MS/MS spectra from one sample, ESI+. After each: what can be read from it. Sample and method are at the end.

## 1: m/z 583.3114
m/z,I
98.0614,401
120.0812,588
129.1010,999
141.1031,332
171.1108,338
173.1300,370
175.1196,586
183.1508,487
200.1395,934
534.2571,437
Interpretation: Fragments with one fitting formula: 98.0614 C5H8NO+. No formula scored well. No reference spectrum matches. Retention 4.1 min.

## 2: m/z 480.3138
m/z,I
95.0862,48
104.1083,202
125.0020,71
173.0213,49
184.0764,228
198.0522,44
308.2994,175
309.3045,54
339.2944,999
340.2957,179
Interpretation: Neutral losses: C2H8NO4P to 339.2944. Fragments with one fitting formula: 104.1083 C5H14NO+. No formula scored well. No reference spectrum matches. Retention 8.9 min.

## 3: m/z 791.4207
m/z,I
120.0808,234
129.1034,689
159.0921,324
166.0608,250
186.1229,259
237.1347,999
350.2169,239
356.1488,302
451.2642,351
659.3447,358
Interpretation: No formula scored well. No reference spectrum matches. Retention 4.8 min.

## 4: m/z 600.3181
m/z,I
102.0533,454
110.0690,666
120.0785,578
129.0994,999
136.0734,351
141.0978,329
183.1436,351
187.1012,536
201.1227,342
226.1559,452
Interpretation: No formula scored well. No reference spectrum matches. Retention 4.5 min.

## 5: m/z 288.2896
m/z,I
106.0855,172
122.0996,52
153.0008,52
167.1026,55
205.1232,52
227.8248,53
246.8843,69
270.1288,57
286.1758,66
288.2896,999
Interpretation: Best ion formula, uncertain: C17H38NO2+. Retention 7.2 min.

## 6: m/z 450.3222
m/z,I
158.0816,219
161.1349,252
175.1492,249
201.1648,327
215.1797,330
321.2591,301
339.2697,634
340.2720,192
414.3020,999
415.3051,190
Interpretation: Tentatively Glycoursodeoxycholic acid, CC(CCC(=O)NCC(=O)O)C1CCC2C3C(O)CC4CC(O)CCC4(C)C3CCC12C (C26H43NO5, [M+H]+). Likely class: Steroids and steroid derivatives. Retention 7.1 min.
Ranked candidates for C26H43NO5 [M+H]+: Glycoursodeoxycholic acid, CC(CCC(=O)NCC(=O)O)C1CCC2C3C(O)CC4CC(O)CCC4(C)C3CCC12C: 0.67; glycodeoxycholic acid, CC(CCC(=O)NCC(=O)O)C1CCC2C3CCC4CC(O)CCC4(C)C3CC(O)C12C: 0.03; not listed: 0.30
Fragment ions: 414.3020: C26H40NO3+ (loss of 2 H2O); 339.2697: C24H35O+ (loss of C2H9NO4); 321.2591: C24H33+ (loss of C2H11NO5); 215.1797: C16H23+; 201.1648: C15H21+; 175.1492: C13H19+; 158.0816: C7H12NO3+

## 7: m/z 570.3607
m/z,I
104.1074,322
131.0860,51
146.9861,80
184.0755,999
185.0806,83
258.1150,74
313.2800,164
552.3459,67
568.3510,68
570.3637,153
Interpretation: Fragments with one fitting formula: 131.0860 C10H11+, 104.1074 C5H14NO+. No formula scored well. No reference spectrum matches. Retention 8.8 min.

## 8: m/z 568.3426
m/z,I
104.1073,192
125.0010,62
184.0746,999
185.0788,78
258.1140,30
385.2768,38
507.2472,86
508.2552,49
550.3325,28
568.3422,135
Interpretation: Probably LPC 22:6, C30H50NO7P, as [M+H]+. Retention 8.6 min.
Fragment ions: 568.3422: C30H51NO7P+ (precursor); 125.0010: C2H6O4P+; 104.1073: C5H14NO+

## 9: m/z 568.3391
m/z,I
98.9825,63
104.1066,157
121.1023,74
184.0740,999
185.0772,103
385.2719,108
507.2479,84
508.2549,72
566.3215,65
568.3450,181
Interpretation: A weak lead: LPC 22:6, C30H50NO7P, [M+H]+. Retention 8.7 min.
Fragment ions: 568.3450: C30H51NO7P+ (precursor); 184.0740: C5H15NO4P+; 121.1023: C9H13+; 104.1066: C5H14NO+

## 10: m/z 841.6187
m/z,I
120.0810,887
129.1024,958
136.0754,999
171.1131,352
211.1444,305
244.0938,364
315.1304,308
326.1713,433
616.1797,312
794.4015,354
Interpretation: No formula scored well. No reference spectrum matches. Retention 7.4 min.

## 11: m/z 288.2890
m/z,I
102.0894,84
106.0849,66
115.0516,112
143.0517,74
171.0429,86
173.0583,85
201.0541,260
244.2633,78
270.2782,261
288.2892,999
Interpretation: Best ion formula, uncertain: C17H38NO2+. Retention 7.4 min.

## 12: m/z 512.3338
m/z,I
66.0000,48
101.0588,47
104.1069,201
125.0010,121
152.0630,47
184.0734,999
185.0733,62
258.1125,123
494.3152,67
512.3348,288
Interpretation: Likely formula C24H50NO8P ([M+H]+, ion C24H51NO8P+). Retention 8.1 min.
Fragment ions: 512.3348: C24H51NO8P+ (precursor); 184.0734: C5H15NO4P+; 125.0010: C2H6O4P+; 104.1069: C5H14NO+; 101.0588: C5H9O2+

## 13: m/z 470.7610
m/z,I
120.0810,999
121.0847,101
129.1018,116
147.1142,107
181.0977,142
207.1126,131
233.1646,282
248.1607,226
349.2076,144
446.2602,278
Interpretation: No formula scored well. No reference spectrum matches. Retention 4.1 min.

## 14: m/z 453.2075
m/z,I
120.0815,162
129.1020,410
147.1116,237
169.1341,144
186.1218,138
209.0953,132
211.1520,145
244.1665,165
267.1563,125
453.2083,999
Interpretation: No formula scored well. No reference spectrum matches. Retention 3.3 min.

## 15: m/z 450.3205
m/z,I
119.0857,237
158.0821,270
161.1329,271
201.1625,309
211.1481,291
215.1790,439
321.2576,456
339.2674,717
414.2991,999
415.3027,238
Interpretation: Tentatively Glycoursodeoxycholic acid, CC(CCC(=O)NCC(=O)O)C1CCC2C3C(O)CC4CC(O)CCC4(C)C3CCC12C (C26H43NO5, [M+H]+). Likely class: Steroids and steroid derivatives. Retention 7.2 min.
Ranked candidates for C26H43NO5 [M+H]+: Glycoursodeoxycholic acid, CC(CCC(=O)NCC(=O)O)C1CCC2C3C(O)CC4CC(O)CCC4(C)C3CCC12C: 0.66; glycodeoxycholic acid, CC(CCC(=O)NCC(=O)O)C1CCC2C3CCC4CC(O)CCC4(C)C3CC(O)C12C: 0.03; not listed: 0.31
Fragment ions: 414.2991: C26H40NO3+ (loss of 2 H2O); 339.2674: C24H35O+ (loss of C2H9NO4); 321.2576: C24H33+ (loss of C2H11NO5); 215.1790: C16H23+; 211.1481: C16H19+; 201.1625: C15H21+; 161.1329: C12H17+; 158.0821: C7H12NO3+; 119.0857: C9H11+

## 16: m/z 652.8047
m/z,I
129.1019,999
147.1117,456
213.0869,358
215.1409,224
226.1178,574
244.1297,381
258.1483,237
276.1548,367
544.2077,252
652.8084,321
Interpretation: Fragments with one fitting formula: 147.1117 C6H15N2O2+. No formula scored well. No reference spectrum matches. Retention 3.3 min.

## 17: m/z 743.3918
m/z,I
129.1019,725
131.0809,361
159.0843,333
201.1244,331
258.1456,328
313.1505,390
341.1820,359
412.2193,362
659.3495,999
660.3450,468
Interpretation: Fragments with one fitting formula: 131.0809 C5H11N2O2+. No formula scored well. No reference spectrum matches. Retention 4.9 min.

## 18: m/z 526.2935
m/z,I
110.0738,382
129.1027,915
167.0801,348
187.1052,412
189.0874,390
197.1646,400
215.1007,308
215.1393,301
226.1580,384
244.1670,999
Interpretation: No formula scored well. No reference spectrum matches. Retention 3.3 min.

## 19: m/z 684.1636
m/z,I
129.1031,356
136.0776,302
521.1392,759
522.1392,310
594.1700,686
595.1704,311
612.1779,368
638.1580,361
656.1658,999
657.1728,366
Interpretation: Neutral losses: CH2O2 to 638.1580. No formula scored well. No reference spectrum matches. Retention 7.5 min.

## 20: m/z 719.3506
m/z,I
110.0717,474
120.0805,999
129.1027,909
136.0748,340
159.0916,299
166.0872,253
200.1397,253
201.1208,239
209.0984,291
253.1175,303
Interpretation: Fragments with one fitting formula: 159.0916 C10H11N2+. No formula scored well. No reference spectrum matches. Retention 5.9 min.

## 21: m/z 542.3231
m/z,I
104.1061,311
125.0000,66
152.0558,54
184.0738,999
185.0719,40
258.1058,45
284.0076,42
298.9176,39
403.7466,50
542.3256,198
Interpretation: A weak lead: LPC 20:5, C28H48NO7P, [M+H]+. Retention 8.2 min.
Fragment ions: 542.3256: C28H49NO7P+ (precursor); 184.0738: C5H15NO4P+; 125.0000: C2H6O4P+; 104.1061: C5H14NO+

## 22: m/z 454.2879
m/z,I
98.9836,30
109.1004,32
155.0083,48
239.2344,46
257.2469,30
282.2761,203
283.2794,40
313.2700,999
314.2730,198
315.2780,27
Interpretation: The ion is C21H45NO7P+. This scan alone may not settle the call. Retention 8.7 min.

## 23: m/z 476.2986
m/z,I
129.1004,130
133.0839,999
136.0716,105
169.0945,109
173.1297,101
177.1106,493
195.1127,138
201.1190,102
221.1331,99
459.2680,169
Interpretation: Best ion formula, uncertain: C27H42NO6+. The call may need more than this one scan. Some main peaks are unassigned, so the spectrum may be mixed. Retention 3.5 min.

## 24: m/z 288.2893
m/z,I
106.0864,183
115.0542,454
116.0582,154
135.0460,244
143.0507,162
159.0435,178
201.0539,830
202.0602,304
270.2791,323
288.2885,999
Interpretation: Best ion formula, uncertain: C17H38NO2+. Some main peaks are unassigned, so the spectrum may be mixed. Retention 7.4 min.

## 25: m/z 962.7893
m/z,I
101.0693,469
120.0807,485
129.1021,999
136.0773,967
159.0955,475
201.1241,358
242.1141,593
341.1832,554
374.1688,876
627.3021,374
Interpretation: No formula scored well. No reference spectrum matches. Retention 5.9 min.

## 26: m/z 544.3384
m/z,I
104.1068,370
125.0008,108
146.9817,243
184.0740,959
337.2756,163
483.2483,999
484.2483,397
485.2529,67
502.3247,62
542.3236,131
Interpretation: The ion is C28H51NO7P+. Retention 8.5 min.

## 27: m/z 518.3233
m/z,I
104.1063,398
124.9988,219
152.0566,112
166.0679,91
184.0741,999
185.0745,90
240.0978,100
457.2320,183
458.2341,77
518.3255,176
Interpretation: A weak lead: LPC 18:3, C26H48NO7P, [M+H]+. Retention 8.3 min.
Fragment ions: 518.3255: C26H49NO7P+ (precursor); 184.0741: C5H15NO4P+; 124.9988: C2H6O4P+; 104.1063: C5H14NO+

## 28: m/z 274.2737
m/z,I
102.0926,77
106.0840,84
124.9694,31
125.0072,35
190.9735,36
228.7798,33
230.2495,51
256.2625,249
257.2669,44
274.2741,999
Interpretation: The ion is C16H36NO2+. Retention 6.9 min.

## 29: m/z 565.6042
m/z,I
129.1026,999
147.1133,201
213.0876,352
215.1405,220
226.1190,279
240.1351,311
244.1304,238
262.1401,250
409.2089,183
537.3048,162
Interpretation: No formula scored well. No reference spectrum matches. Retention 3.9 min.

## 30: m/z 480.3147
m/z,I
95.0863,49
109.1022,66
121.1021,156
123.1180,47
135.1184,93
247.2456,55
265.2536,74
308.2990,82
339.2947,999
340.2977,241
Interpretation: Neutral losses: C2H8NO4P to 339.2947. Fragments with one fitting formula: 135.1184 C10H15+, 121.1021 C9H13+, 109.1022 C8H13+. No formula scored well. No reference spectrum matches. Retention 8.8 min.

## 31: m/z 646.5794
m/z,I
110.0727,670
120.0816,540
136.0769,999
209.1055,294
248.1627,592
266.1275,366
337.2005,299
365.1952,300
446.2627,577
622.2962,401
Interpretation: Fragments with one fitting formula: 136.0769 C8H10NO+. No formula scored well. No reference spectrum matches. Retention 5.4 min.

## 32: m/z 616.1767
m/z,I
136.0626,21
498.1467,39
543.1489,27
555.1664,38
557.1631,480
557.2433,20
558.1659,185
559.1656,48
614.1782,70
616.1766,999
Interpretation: Ranked ion formulas (unconfirmed): C28H30N3O13+ (score 0.18, explains 83%). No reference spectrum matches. Retention 8.0 min.

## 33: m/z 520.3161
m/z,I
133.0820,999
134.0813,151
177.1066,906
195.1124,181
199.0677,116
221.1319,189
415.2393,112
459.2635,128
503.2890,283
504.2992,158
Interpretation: Neutral losses: NH3 to 503.2890. Fragments with one fitting formula: 134.0813 C5H12NO3+. No formula scored well. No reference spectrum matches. Retention 3.6 min.

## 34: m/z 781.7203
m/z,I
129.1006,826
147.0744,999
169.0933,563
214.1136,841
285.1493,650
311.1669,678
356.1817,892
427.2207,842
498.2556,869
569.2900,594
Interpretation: No formula scored well. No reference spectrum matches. Retention 4.5 min.

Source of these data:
Species: Homo sapiens
MS platform: maXis
Study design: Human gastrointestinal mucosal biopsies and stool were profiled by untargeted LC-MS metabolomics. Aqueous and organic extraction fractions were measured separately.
Sample: method: aqueous extract, maXis; material: gastrointestinal mucosal biopsy or stool
Project: Human dataset
